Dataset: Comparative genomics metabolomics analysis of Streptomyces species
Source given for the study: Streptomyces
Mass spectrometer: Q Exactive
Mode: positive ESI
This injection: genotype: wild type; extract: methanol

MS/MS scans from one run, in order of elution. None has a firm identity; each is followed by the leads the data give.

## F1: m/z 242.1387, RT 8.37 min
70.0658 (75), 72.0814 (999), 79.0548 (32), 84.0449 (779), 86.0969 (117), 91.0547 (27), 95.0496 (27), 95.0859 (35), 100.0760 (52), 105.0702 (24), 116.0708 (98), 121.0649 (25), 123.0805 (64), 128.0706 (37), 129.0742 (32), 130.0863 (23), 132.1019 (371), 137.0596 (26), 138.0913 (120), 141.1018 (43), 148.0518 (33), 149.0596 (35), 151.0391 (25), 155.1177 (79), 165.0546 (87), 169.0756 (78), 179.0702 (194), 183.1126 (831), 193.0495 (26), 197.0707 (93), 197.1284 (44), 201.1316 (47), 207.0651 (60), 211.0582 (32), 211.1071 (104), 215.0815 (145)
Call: Likely formula C12H19NO4 ([M+H]+, ion C12H20NO4+). Estimated probability 0.72.
Fragment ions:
  179.0702 C10H11O3+ (loss of C2H9NO)
  165.0546 C9H9O3+ (loss of C3H11NO)
  138.0913 C8H12NO+ (loss of C4H8O3)
  132.1019 C6H14NO2+ (loss of C6H6O2)
  123.0805 C8H11O+ (loss of C4H9NO3)
  116.0708 C5H10NO2+ (loss of C7H10O2)
  100.0760 C5H10NO+ (loss of C7H10O3)
  86.0969 C5H12N+ (loss of C7H8O4)
  84.0449 C4H6NO+ (loss of C8H14O3)
  72.0814 C4H10N+ (loss of C8H10O4)
  70.0658 C4H8N+ (loss of C8H12O4)

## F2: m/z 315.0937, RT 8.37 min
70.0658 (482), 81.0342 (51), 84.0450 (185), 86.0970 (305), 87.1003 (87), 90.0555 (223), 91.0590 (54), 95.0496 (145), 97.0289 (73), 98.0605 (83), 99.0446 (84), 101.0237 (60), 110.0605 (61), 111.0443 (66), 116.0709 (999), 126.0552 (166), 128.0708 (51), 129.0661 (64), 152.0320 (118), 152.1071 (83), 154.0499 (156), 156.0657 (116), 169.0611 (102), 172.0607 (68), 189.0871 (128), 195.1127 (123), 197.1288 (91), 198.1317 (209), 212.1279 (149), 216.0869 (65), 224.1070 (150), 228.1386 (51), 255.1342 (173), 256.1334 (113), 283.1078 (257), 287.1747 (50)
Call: Candidate ion formulas, none certain: C11H15N4O7+, score 0.84. Top candidate: [M+H]+ of C11H14N4O7. Assuming C11H15N4O7+: main product ions: 216.0869 C9H14NO5+, 195.1127 C10H15N2O2+, 189.0871 C7H13N2O4+, 172.0607 C7H10NO4+, 169.0611 C7H9N2O3+, 156.0657 C7H10NO3+, 154.0499 C7H8NO3+, 152.1071 C9H14NO+, 129.0661 C5H9N2O2+, 128.0708 C6H10NO2+, 126.0552 C6H8NO2+, 116.0709 C5H10NO2+, 111.0443 C6H7O2+, 110.0605 C6H8NO+, 101.0237 C4H5O3+, 99.0446 C5H7O2+, 98.0605 C5H8NO+, 97.0289 C5H5O2+, 95.0496 C6H7O+, 90.0555 C3H8NO2+, 86.0970 C5H12N+, 84.0450 C4H6NO+, 81.0342 C5H5O+, 70.0658 C4H8N+.

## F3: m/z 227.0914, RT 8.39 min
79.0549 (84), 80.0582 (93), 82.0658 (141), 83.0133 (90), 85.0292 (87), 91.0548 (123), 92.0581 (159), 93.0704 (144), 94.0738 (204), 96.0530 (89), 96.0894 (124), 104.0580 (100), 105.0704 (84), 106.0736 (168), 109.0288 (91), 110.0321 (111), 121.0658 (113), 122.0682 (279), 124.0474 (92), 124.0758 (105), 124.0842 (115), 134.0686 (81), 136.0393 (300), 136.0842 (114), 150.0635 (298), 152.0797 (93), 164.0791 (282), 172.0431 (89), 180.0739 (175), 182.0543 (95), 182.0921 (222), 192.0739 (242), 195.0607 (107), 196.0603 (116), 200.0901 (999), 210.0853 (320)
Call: Ion formula probably C11H15O5+. Some main peaks are unassigned, so the spectrum may be mixed.

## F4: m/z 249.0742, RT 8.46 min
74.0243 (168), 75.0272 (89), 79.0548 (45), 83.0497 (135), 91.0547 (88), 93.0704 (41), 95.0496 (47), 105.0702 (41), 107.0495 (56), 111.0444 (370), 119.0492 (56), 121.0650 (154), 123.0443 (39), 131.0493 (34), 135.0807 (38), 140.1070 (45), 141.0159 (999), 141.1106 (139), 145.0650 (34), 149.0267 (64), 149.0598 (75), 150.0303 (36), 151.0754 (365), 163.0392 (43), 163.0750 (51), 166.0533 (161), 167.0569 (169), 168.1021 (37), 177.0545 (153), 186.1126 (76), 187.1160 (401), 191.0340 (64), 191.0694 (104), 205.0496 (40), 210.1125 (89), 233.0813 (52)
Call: By mass alone: 167.0569 C6H7N4O2+, 121.0650 C8H9O+, 111.0444 C6H7O2+, 107.0495 C7H7O+, 91.0547 C7H7+, 83.0497 C5H7O+, 74.0243 C2H4NO2+.

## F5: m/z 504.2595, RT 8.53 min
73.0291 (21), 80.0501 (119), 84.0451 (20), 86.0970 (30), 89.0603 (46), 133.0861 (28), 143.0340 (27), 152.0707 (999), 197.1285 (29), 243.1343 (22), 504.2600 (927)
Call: By mass alone: 152.0707 C8H10NO2+, 80.0501 C5H6N+.

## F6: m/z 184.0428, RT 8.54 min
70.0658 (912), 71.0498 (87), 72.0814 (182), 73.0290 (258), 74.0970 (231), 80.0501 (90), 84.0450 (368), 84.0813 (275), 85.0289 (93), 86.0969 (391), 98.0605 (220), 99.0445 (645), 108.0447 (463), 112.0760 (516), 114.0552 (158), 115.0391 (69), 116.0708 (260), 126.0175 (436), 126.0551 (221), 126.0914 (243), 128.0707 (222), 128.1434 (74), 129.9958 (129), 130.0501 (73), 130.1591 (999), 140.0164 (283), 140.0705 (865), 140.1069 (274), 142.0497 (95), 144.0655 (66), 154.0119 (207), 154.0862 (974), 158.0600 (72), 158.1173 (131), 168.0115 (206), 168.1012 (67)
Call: By mass alone: 126.0551 C6H8NO2+, 112.0760 C6H10NO+, 108.0447 C6H6NO+, 99.0445 C5H7O2+, 98.0605 C5H8NO+, 85.0289 C4H5O2+, 84.0450 C4H6NO+, 80.0501 C5H6N+, 73.0290 C3H5O2+, 71.0498 C4H7O+, 70.0658 C4H8N+. Commonly read as 84.0450 (glutamate or glutamine fragment), 70.0658 (proline immonium), though other structures fit.

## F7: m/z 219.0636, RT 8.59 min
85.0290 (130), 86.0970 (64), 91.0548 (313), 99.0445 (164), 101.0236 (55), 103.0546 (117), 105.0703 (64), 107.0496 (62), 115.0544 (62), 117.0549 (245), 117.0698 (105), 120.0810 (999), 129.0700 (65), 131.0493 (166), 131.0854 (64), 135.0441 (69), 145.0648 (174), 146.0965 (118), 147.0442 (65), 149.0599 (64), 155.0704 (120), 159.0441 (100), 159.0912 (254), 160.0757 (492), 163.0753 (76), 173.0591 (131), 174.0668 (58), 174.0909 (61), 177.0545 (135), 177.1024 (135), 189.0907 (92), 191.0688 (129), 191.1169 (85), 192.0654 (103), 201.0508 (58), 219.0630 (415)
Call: Losses from the precursor: CO to 191.0688, C2H2O to 177.0545, CH2O2 to 173.0591. By mass alone: 155.0704 C8H11O3+, 131.0854 C10H11+, 129.0700 C10H9+, 117.0698 C9H9+, 117.0549 C5H9O3+, 115.0544 C9H7+, 107.0496 C7H7O+, 105.0703 C8H9+, 103.0546 C8H7+, 101.0236 C4H5O3+, 99.0445 C5H7O2+, 91.0548 C7H7+, 86.0970 C5H12N+, 85.0290 C4H5O2+. Commonly read as 91.0548 (benzyl or tropylium), though other structures fit.

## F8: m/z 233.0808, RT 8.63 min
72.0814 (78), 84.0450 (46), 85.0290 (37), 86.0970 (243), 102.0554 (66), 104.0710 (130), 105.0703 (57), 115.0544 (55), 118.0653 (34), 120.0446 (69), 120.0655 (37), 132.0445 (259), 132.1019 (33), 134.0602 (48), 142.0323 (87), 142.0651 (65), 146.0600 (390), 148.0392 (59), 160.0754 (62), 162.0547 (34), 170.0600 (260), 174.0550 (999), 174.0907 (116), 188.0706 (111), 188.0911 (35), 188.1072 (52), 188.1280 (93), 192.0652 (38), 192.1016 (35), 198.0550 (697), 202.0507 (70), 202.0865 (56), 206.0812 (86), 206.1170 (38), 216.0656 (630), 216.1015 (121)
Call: Reads as calcium adduct ion (CaC7H17N2O4+). Estimated probability 0.60.

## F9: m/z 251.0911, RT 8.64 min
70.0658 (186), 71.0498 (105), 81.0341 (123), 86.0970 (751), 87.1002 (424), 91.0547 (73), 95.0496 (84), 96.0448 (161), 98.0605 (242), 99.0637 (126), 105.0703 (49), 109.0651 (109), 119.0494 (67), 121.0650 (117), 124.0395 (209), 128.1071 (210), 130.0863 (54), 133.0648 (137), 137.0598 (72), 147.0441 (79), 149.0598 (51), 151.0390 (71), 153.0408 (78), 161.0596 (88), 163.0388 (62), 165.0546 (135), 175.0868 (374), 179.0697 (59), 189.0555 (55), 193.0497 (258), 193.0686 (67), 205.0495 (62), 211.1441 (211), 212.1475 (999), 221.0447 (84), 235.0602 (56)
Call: By mass alone: 130.0863 C6H12NO2+, 121.0650 C8H9O+, 109.0651 C7H9O+, 98.0605 C5H8NO+, 96.0448 C5H6NO+, 95.0496 C6H7O+, 91.0547 C7H7+, 86.0970 C5H12N+, 81.0341 C5H5O+, 71.0498 C4H7O+, 70.0658 C4H8N+. Commonly read as 86.0970 (leucine or isoleucine immonium), 70.0658 (proline immonium), though other structures fit.

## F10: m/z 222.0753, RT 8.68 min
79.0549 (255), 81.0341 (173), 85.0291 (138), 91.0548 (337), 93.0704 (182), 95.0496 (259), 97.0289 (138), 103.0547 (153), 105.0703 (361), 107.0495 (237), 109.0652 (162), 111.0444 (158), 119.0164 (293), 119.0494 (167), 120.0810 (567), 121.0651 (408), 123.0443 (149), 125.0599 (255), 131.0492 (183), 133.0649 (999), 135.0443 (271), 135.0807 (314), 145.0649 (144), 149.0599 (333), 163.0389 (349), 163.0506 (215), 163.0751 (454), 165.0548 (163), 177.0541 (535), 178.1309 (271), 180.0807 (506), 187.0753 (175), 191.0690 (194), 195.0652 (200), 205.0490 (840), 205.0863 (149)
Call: Losses from the precursor: NH3 to 205.0490, HCN to 195.0652, CH3NO to 177.0541. By mass alone: 135.0807 C9H11O+, 125.0599 C7H9O2+, 123.0443 C7H7O2+, 121.0651 C8H9O+, 120.0810 C8H10N+, 111.0444 C6H7O2+, 109.0652 C7H9O+, 107.0495 C7H7O+, 105.0703 C8H9+, 103.0547 C8H7+, 97.0289 C5H5O2+, 95.0496 C6H7O+, 93.0704 C7H9+, 91.0548 C7H7+, 85.0291 C4H5O2+, 81.0341 C5H5O+, 79.0549 C6H7+. Commonly read as 120.0810 (phenylalanine immonium), 91.0548 (benzyl or tropylium), though other structures fit.

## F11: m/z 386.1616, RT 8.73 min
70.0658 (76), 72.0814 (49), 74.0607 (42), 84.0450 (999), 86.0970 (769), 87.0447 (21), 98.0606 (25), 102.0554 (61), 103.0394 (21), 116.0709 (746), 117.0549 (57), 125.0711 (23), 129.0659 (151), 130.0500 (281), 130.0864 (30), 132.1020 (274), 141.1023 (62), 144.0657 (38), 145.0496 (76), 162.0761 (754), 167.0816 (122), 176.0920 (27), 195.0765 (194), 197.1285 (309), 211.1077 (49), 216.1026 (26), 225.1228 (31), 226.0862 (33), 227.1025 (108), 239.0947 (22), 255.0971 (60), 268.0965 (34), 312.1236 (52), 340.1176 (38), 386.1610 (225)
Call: By mass alone: 167.0816 C8H11N2O2+, 141.1023 C7H13N2O+, 132.1020 C6H14NO2+, 130.0500 C5H8NO3+, 129.0659 C5H9N2O2+, 117.0549 C5H9O3+, 116.0709 C5H10NO2+, 102.0554 C4H8NO2+, 86.0970 C5H12N+, 84.0450 C4H6NO+, 70.0658 C4H8N+. Commonly read as 86.0970 (leucine or isoleucine immonium), 84.0450 (glutamate or glutamine fragment), though other structures fit.

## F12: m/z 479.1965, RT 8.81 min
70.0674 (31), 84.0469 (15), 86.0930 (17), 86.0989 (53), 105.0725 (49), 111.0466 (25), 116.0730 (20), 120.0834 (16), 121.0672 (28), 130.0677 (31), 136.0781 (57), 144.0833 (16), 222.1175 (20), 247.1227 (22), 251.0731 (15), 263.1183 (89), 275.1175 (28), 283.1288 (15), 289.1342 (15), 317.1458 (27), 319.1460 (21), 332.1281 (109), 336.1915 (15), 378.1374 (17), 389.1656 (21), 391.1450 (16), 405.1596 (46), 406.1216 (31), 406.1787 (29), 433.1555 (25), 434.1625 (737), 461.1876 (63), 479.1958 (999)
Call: Candidate ion formulas, none certain: C22H31N4O6S+, score 0.10.

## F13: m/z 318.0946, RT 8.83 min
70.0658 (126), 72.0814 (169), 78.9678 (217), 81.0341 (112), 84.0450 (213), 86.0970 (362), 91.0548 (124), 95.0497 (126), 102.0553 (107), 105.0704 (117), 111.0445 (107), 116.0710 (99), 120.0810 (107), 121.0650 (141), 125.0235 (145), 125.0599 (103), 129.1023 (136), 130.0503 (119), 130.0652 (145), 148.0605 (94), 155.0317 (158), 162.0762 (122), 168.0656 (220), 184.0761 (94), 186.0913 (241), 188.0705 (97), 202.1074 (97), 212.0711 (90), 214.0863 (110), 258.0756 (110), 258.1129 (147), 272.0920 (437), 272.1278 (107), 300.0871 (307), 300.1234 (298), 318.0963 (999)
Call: The ion is C14H17NNaO6+. Likely class: Carboxylic acids and derivatives. Another ion of the same compound would help confirm this. Estimated probability 0.97.
Fragment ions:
  318.0963 C14H17NNaO6+ precursor
  214.0863 C13H12NO2+ (loss of CH5NaO4)
  212.0711 C13H10NO2+ (loss of CH7NaO4)
  188.0705 C11H10NO2+ (loss of C3H7NaO4)
  186.0913 C12H12NO+ (loss of C2H5NaO5)
  184.0761 C12H10NO+ (loss of C2H7NaO5)
  168.0656 C8H10NO3+ (loss of C6H7NaO3)
  162.0762 C6H12NO4+ (loss of C8H5NaO2)
  155.0317 C5H8NaO4+ (loss of C9H9NO2)
  148.0605 C5H10NO4+ (loss of C9H7NaO2)
  130.0652 C9H8N+ (loss of C5H9NaO6)
  130.0503 C5H8NO3+ (loss of C9H9NaO3)
  125.0599 C7H9O2+ (loss of C7H8NNaO4)
  125.0235 C6H5O3+ (loss of C8H12NNaO3)
  121.0650 C8H9O+ (loss of C6H8NNaO5)
  120.0810 C8H10N+ (loss of C6H7NaO6)
  116.0710 C5H10NO2+
  111.0445 C6H7O2+
  105.0704 C8H9+
  102.0553 C4H8NO2+
  95.0497 C6H7O+
  91.0548 C7H7+
  86.0970 C5H12N+
  84.0450 C4H6NO+
  81.0341 C5H5O+
  72.0814 C4H10N+
  70.0658 C4H8N+

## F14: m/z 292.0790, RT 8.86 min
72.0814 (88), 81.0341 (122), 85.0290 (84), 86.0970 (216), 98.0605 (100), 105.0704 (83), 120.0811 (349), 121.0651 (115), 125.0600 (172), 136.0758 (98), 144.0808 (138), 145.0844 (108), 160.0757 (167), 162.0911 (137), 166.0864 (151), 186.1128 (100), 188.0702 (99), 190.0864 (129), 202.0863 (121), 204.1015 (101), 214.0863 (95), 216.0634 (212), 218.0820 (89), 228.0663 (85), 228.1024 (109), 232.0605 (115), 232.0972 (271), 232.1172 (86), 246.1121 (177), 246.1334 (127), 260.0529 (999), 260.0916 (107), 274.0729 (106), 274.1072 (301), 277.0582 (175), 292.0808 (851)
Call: Ion formula probably C12H15NNaO6+. Estimated probability 0.63.
Fragment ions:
  292.0808 C12H15NNaO6+ precursor
  260.0529 C11H11NNaO5+ (loss of CH4O)
  232.0605 C12H10NO4+ (loss of H5NaO2)
  218.0820 C12H12NO3+ (loss of H3NaO3)
  216.0634 C10H11NNaO3+ (loss of C2H4O3)
  190.0864 C11H12NO2+ (loss of CH3NaO4)
  188.0702 C11H10NO2+ (loss of CH5NaO4)
  166.0864 C9H12NO2+ (loss of C3H3NaO4)
  162.0911 C10H12NO+ (loss of C2H3NaO5)
  160.0757 C10H10NO+ (loss of C2H5NaO5)
  144.0808 C10H10N+ (loss of C2H5NaO6)
  136.0758 C8H10NO+ (loss of C4H5NaO5)
  125.0600 C7H9O2+ (loss of C5H6NNaO4)
  121.0651 C8H9O+ (loss of C4H6NNaO5)
  120.0811 C8H10N+ (loss of C4H5NaO6)
  105.0704 C8H9+ (loss of C4H6NNaO6)
  98.0605 C5H8NO+ (loss of C7H7NaO5)
  86.0970 C5H12N+
  85.0290 C4H5O2+
  81.0341 C5H5O+
  72.0814 C4H10N+

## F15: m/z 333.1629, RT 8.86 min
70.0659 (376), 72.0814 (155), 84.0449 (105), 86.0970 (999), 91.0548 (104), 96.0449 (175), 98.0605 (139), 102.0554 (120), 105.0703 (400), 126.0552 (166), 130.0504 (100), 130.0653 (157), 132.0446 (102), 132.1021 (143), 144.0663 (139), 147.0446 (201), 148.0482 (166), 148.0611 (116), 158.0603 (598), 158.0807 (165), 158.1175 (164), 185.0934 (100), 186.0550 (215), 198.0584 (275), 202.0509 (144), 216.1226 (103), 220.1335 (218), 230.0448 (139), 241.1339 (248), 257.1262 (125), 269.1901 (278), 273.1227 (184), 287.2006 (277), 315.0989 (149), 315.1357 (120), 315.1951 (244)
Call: Candidate ion formulas, none certain: C18H25N2O2S+, score 0.56. Top candidate: [M+H]+ of C18H24N2O2S. Assuming C18H25N2O2S+: assigned ions: 241.1339 C15H17N2O+, 220.1335 C13H18NO2+, 198.0584 C9H12NO2S+, 186.0550 C11H8NO2+, 158.1175 C8H16NO2+, 158.0603 C10H8NO+, 147.0446 C9H7O2+, 132.1021 C6H14NO2+, 132.0446 C8H6NO+, 130.0653 C9H8N+, 126.0552 C6H8NO2+, 105.0703 C8H9+, 102.0554 C4H8NO2+, 98.0605 C5H8NO+, 96.0449 C5H6NO+, 91.0548 C7H7+, 86.0970 C5H12N+, 84.0449 C4H6NO+, 72.0814 C4H10N+, 70.0659 C4H8N+.

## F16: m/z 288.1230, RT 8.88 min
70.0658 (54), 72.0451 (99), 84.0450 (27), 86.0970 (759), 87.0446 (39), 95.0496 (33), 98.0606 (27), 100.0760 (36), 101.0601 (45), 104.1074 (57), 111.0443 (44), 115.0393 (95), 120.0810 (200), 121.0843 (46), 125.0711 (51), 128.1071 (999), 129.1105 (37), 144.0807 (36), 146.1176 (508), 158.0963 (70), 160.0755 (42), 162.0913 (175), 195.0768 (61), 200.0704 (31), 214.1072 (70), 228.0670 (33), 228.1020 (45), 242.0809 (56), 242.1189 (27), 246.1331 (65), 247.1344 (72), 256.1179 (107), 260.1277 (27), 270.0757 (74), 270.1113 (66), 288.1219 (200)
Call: Likely formula C16H17NO4 ([M+H]+, ion C16H18NO4+).
